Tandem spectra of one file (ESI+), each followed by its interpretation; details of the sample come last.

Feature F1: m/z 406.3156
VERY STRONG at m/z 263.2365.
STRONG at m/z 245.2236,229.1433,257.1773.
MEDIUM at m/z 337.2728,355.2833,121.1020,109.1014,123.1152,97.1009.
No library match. Formula: undetermined. By mass alone: 123.1152 C9H15+, 97.1009 C7H13+. RT 6.1 min.

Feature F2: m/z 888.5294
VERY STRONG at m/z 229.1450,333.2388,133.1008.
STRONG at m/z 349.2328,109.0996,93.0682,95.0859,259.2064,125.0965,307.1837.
Fragments: 349.2328 C21H33O4+, 333.2388 C21H33O3+. Tentative composition C45H78NO16+. RT 6.0 min.

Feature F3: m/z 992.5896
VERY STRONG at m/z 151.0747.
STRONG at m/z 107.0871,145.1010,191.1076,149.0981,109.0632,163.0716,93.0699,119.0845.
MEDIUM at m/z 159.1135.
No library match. Formula: undetermined. By mass alone: 145.1010 C11H13+, 119.0845 C9H11+, 93.0699 C7H9+. RT 6.1 min.

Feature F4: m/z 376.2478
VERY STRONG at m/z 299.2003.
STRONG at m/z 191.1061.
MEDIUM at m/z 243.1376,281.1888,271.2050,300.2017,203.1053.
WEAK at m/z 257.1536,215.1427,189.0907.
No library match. Formula: undetermined. RT 6.0 min.

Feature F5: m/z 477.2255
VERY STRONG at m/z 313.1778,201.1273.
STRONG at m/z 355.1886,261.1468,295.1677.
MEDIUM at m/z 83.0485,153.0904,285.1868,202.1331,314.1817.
Assigned ions: 355.1886 C22H27O4+, 313.1778 C20H25O3+, 261.1468 C16H21O3+. Tentative composition C29H33O6+. RT 6.2 min.

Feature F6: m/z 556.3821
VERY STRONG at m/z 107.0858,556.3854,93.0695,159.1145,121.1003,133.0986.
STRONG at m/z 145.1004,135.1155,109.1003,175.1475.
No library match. Formula: undetermined. By mass alone: 145.1004 C11H13+, 109.1003 C8H13+, 93.0695 C7H9+. RT 6.3 min.

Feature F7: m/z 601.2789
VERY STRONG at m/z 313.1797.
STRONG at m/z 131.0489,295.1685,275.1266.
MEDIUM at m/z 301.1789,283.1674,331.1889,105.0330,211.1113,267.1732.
Assigned ions: 331.1889 C20H27O4+, 301.1789 C19H25O3+, 295.1685 C20H23O2+, 283.1674 C19H23O2+, 275.1266 C16H19O4+, 131.0489 C9H7O+. C36H41O8+; most likely C36H40O8 as [M+H]+. No structure assigned. Class: Prenol lipids. RT 6.1 min.

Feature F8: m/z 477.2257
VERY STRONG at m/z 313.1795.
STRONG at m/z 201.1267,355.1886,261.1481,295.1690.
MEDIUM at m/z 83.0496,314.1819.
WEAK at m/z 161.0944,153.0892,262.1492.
Tentative composition C29H33O6+. Another ion of the same compound would help confirm this. RT 6.1 min.

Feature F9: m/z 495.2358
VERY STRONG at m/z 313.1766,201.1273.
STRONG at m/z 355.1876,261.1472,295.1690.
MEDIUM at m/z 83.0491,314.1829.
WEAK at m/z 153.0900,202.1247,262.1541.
Fragment formulas: 355.1876 C22H27O4+, 313.1766 C20H25O3+, 261.1472 C16H21O3+, 153.0900 C9H13O2+, 83.0491 C5H7O+. Tentative composition C29H35O7+. RT 6.2 min.

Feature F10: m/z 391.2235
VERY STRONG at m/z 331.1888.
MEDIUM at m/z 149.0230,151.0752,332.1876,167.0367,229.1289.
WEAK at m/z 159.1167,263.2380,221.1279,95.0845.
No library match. Formula: undetermined. By mass alone: 95.0845 C7H11+. RT 6.0 min.

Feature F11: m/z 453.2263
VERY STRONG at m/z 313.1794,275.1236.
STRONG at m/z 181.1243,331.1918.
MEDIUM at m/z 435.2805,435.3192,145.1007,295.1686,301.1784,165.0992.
Tentative composition C27H33O6+. A better scan would help confirm this. RT 6.0 min.

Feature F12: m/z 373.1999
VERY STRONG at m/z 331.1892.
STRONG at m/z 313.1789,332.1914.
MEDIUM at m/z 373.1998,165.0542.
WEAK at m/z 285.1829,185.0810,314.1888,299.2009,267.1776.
Assigned ions: 331.1892 C20H27O4+, 313.1789 C20H25O3+, 285.1829 C19H25O2+, 165.0542 C9H9O3+. C22H29O5+; most likely C22H28O5 as [M+H]+. No structure assigned. RT 6.0 min.

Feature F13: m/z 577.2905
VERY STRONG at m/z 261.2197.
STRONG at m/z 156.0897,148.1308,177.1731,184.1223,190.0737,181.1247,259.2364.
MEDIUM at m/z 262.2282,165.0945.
Tentative composition C33H41N2O7+. Another ion of the same compound would help confirm this. RT 5.7 min.

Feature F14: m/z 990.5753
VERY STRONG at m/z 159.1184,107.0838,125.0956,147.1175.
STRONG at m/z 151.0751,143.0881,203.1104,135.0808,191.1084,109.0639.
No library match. Formula: undetermined. By mass alone: 125.0956 C8H13O+, 107.0838 C8H11+. RT 6.2 min.

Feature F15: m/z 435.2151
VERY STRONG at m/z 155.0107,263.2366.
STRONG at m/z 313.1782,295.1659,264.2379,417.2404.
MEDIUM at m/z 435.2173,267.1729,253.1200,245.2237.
Assigned ions: 313.1782 C20H25O3+, 295.1659 C20H23O2+, 267.1729 C19H23O+. Tentative composition C27H31O5+. RT 6.1 min.
Structure candidates for C27H30O5 [M+H]+, most likely first: CC12CCC(OC(=O)c3ccccc3)C(C)(COC(=O)c3ccccc3)C1CCCC2=O, p=13%; not listed, p=87%

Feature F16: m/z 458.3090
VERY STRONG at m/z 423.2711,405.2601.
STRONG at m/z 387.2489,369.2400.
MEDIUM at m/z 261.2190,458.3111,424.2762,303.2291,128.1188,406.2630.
Assigned ions: 423.2711 C24H39O6+, 405.2601 C24H37O5+, 387.2489 C24H35O4+, 369.2400 C24H33O3+, 261.2190 C18H29O+. C24H44NO7+; most likely C24H40O7 as [M+NH4]+. No structure assigned. RT 6.0 min.

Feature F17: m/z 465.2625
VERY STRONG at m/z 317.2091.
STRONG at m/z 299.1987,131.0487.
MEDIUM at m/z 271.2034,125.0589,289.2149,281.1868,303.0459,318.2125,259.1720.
Fragment formulas: 317.2091 C20H29O3+, 299.1987 C20H27O2+, 271.2034 C19H27O+, 131.0487 C9H7O+. C29H37O5+; most likely C29H36O5 as [M+H]+. No structure assigned. RT 6.3 min.

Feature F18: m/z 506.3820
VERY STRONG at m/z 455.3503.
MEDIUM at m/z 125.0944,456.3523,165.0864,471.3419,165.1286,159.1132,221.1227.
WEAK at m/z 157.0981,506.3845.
Assigned ions: 471.3419 C30H47O4+, 125.0944 C8H13O+. Tentative composition C30H52NO5+. RT 6.2 min.

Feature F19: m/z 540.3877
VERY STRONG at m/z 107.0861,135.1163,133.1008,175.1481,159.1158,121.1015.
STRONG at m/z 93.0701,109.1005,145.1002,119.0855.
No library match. Formula: undetermined. By mass alone: 159.1158 C12H15+, 109.1005 C8H13+, 93.0701 C7H9+. RT 6.0 min.

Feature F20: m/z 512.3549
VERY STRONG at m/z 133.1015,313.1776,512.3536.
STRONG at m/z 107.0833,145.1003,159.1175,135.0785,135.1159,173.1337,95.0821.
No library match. Formula: undetermined. By mass alone: 145.1003 C11H13+. RT 5.9 min.

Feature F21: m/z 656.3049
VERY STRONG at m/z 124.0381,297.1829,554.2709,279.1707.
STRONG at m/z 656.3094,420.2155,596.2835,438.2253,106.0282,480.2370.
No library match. Formula: undetermined. Losses from the precursor: C2H4O2 to 596.2835. RT 5.8 min.

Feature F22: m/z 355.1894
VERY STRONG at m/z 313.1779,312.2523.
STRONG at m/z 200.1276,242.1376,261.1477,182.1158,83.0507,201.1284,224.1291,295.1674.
Fragments: 313.1779 C20H25O3+, 261.1477 C16H21O3+. The ion is C22H27O4+. Much of the strong signal is not assigned to this ion. RT 6.1 min.

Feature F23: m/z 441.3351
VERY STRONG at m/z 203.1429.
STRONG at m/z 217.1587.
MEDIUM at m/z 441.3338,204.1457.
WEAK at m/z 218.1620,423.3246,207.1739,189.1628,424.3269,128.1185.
Tentative composition C29H45O3+. The call may need more than this one scan. RT 5.8 min.

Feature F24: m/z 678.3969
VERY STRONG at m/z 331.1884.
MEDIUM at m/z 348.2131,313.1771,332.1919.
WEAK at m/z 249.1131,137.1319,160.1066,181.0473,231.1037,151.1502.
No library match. Formula: undetermined. By mass alone: 160.1066 C6H14N3O2+, 137.1319 C10H17+. RT 5.9 min.

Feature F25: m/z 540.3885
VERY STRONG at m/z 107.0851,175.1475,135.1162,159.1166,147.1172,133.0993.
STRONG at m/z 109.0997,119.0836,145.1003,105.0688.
Fragment formulas: 175.1475 C13H19+, 107.0851 C8H11+. C30H54NO7+; most likely C30H50O7 as [M+NH4]+. No structure assigned. RT 6.0 min.

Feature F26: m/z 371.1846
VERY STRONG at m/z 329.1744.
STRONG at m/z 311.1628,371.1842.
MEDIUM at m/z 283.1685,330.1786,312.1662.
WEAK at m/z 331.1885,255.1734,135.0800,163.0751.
The ion is C22H27O5+. A better scan would help confirm this. RT 5.8 min.

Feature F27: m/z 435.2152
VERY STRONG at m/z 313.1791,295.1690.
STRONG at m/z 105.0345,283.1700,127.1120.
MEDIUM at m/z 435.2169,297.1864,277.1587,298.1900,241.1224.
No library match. Formula: undetermined. RT 5.8 min.

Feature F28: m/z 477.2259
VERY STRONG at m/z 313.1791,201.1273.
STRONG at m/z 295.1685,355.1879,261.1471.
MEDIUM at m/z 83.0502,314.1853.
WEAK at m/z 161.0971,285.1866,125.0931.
Main product ions: 355.1879 C22H27O4+, 313.1791 C20H25O3+, 295.1685 C20H23O2+, 261.1471 C16H21O3+. Tentative composition C29H33O6+. RT 5.9 min.

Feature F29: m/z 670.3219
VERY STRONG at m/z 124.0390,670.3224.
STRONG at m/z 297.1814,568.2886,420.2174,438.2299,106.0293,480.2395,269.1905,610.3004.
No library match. Formula: undetermined. Losses from the precursor: C2H4O2 to 610.3004. By mass alone: 124.0390 C6H6NO2+. RT 6.2 min.

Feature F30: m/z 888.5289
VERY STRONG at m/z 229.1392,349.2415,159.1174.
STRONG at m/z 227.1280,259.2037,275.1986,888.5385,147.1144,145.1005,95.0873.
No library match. Formula: undetermined. By mass alone: 145.1005 C11H13+. RT 5.7 min.

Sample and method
Organism: Euphorbia lagascae
Instrument: maXis
Study design: Pooled ethyl acetate extracts of 43 Euphorbia species from a botanical garden greenhouse were profiled by LC-MS/MS to compare specialized metabolite diversity across species and subgeneric clades. The design is a species survey with one pooled extract per species.
Material: whole plant, pooled specimens
Method: LC-MS/MS reverse phase C18, ESI positive, qTOF maXis II
Extract: ethyl acetate then acetonitrile
Setting: botanical garden greenhouse
Dataset: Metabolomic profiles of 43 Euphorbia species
Keywords: Euphorbia, LC-MS
Repository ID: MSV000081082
